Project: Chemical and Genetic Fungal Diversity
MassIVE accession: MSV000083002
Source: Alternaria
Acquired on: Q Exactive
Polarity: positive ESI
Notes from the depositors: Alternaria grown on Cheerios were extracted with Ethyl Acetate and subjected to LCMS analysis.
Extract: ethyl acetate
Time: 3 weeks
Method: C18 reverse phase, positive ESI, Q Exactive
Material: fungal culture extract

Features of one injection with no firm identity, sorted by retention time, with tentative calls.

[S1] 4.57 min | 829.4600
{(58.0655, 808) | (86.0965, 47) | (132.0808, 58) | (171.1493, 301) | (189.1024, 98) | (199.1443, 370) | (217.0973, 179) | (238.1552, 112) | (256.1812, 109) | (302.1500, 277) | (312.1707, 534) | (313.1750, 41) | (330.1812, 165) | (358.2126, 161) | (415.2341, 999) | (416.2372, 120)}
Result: Tentative composition C44H61N8O8+.

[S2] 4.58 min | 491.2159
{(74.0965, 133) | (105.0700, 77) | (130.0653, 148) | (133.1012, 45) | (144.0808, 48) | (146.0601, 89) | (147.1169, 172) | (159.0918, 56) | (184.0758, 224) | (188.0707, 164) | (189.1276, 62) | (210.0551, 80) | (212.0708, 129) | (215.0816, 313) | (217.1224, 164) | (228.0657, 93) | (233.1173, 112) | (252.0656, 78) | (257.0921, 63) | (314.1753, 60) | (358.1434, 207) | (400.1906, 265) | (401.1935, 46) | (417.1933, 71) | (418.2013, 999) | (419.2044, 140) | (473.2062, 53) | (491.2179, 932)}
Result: Reads as metal adduct ion.

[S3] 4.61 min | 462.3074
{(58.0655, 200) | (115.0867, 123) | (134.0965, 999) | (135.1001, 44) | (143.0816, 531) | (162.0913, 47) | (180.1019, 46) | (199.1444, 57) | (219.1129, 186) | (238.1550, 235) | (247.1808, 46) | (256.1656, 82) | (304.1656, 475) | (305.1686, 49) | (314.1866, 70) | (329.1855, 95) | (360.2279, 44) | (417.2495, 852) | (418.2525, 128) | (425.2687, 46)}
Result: Precursor loses C2H7N to 417.2495. By mass alone: 143.0816 C6H11N2O2+, 134.0965 C9H12N+, 58.0655 C3H8N+. Ranked ion formulas (unconfirmed): C24H40N5O4+ (score 0.39, explains 90%). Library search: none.

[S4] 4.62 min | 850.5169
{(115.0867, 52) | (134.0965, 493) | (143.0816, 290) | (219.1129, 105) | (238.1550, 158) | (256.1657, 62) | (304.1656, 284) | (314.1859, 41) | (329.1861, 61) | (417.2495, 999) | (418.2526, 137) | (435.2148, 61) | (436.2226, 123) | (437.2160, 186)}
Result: Likely formula C22H32N4O4 ([2M+NH4]+, ion C44H68N9O8+). Another ion of the same compound would help confirm this.

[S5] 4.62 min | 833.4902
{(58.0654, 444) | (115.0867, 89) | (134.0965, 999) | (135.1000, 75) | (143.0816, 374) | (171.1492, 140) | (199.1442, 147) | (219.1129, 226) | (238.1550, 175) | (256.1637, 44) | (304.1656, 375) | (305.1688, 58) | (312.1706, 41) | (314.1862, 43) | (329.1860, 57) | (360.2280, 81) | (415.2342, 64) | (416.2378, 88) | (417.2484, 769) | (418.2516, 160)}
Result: Tentative composition C44H65N8O8+.

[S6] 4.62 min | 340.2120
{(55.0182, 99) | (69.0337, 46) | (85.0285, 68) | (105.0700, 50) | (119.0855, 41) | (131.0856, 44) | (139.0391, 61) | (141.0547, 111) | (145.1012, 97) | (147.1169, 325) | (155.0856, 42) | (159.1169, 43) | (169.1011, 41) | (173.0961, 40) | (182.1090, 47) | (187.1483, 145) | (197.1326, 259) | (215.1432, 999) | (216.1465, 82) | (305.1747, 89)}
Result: Likely formula C18H26O5 ([M+NH4]+, ion C18H30NO5+).

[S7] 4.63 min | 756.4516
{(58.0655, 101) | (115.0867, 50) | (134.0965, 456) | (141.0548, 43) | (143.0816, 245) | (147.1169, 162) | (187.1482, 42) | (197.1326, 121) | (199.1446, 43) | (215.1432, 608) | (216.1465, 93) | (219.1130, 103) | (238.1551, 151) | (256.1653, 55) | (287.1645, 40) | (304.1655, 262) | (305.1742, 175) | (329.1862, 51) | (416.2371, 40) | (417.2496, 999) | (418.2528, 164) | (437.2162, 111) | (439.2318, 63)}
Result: Tentative composition C39H66NO13+. Another ion of the same compound would help confirm this.

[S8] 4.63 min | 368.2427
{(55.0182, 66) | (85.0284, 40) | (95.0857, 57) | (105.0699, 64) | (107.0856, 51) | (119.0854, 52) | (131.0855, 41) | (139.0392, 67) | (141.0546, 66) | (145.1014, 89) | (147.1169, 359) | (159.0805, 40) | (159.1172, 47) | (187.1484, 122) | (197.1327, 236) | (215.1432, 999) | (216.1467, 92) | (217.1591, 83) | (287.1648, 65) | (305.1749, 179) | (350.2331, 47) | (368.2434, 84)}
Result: Likely formula C20H30O5 ([M+NH4]+, ion C20H34NO5+). Some main peaks are unassigned, so the spectrum may be mixed.

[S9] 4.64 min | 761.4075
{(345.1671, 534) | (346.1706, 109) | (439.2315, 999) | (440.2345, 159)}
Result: [M+Na]+ of C39H62O13; a weak lead is CC1OC(OC2C(OC3CCC4(C)C(=CCC5C4CCC4(C)C5CC5OC6(CCC(CO)CO6)C(C)C54)C3)OC(CO)C(O)C2O)C(O)C(O)C1O or something close to it. Likely class: Steroids and steroid derivatives. Another ion of the same compound would help confirm this.

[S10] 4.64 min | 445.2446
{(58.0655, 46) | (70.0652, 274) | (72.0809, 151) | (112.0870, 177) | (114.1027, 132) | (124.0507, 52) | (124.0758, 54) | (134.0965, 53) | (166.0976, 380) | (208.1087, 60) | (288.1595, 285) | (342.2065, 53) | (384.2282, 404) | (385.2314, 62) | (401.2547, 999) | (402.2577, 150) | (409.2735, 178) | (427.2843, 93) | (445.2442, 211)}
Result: Precursor loses CO2 to 401.2547. Tentative composition C23H33N4O5+.

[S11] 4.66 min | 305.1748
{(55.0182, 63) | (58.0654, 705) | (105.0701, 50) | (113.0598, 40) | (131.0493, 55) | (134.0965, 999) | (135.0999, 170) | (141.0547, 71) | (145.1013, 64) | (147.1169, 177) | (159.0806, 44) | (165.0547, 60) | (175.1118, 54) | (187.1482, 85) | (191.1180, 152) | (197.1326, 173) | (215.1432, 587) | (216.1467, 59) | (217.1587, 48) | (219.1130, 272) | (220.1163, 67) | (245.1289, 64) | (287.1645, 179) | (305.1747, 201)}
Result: Precursor loses H2O to 287.1645. Composition C18H25O4+; not identified further. This scan alone may not settle the call. Some main peaks are unassigned, so the spectrum may be mixed.

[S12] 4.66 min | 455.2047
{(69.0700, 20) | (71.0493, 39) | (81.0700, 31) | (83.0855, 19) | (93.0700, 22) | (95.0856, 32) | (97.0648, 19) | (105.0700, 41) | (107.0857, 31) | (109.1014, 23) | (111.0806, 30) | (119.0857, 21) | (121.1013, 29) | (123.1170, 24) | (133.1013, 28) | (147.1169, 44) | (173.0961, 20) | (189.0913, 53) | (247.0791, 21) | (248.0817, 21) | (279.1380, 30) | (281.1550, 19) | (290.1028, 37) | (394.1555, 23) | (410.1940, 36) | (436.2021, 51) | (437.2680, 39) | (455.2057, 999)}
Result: By mass alone: 105.0700 C8H9+, 95.0856 C7H11+, 71.0493 C4H7O+. Formula: undetermined. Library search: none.

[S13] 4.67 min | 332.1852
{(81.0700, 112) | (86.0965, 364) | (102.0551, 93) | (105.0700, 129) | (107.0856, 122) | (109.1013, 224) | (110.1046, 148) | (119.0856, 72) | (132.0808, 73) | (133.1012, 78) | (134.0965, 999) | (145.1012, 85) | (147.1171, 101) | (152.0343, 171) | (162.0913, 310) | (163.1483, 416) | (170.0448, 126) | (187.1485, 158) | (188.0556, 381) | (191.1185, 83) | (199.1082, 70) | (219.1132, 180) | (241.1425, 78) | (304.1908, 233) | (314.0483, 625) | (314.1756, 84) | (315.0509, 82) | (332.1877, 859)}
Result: Precursor loses CO to 304.1908. Tentative composition C19H26NO4+.

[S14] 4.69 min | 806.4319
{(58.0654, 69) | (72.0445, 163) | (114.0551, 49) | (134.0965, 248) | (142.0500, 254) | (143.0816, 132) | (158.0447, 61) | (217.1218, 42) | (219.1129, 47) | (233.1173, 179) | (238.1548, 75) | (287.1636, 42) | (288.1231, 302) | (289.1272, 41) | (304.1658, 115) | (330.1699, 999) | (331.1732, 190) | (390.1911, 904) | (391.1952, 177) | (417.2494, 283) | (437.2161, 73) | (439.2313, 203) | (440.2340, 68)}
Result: Tentative composition C42H64NO14+. Another ion of the same compound would help confirm this.

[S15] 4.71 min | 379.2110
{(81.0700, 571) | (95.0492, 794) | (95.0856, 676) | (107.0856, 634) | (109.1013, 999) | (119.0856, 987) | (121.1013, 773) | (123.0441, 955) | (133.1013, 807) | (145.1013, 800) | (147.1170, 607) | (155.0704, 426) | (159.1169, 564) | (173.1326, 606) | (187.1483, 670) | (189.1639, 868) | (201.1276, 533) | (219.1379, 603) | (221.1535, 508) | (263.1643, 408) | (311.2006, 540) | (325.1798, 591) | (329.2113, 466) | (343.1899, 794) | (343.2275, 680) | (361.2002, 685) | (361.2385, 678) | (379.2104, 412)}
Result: Precursor loses H2O to 361.2002, 2 H2O to 343.1899, 3 H2O to 325.1798. Likely formula C21H30O6 ([M+H]+, ion C21H31O6+).

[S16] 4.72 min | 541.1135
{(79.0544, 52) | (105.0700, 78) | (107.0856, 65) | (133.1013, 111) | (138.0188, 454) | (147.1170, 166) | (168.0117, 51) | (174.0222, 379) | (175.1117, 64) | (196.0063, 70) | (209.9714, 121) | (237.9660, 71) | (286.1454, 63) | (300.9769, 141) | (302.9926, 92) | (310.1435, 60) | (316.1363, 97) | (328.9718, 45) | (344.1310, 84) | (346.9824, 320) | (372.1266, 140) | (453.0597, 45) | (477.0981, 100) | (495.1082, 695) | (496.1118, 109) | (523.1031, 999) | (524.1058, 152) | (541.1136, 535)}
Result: Precursor loses H2O to 523.1031, CH2O2 to 495.1082. By mass alone: 107.0856 C8H11+, 105.0700 C8H9+, 79.0544 C6H7+. Formula: undetermined. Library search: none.

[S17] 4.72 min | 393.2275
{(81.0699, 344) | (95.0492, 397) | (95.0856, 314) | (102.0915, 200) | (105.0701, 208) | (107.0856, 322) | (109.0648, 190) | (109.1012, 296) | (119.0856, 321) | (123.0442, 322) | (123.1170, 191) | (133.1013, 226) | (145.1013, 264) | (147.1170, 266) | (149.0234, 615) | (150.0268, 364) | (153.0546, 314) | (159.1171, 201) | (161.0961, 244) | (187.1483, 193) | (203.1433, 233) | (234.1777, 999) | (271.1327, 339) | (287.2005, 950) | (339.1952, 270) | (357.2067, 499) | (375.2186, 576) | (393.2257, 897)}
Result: Precursor loses 2 H2O to 357.2067, 3 H2O to 339.1952. By mass alone: 107.0856 C8H11+, 95.0492 C6H7O+, 81.0699 C6H9+. Formula: undetermined. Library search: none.

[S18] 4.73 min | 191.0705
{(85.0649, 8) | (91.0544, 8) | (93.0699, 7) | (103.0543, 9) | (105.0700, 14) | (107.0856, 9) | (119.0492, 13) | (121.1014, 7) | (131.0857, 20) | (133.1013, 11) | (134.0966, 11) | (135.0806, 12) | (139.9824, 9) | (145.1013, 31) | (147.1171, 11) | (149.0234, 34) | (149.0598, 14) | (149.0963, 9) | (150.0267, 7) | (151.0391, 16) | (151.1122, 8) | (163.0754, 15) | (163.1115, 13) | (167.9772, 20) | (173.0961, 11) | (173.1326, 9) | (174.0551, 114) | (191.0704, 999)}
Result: Precursor loses CO to 163.0754, C2H2O to 149.0598, C3H6 to 149.0234, C3H2O3 to 105.0700. Composition C11H11O3+; not identified further. This scan alone may not settle the call.

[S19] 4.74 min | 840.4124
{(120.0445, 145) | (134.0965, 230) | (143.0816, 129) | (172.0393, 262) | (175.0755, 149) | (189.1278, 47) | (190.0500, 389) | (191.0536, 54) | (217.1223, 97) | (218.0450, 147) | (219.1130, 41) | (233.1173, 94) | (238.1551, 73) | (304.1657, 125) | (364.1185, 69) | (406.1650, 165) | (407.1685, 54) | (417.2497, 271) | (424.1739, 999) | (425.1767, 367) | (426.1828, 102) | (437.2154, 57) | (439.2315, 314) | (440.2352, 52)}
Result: By mass alone: 143.0816 C6H11N2O2+, 134.0965 C9H12N+. Formula: undetermined. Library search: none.
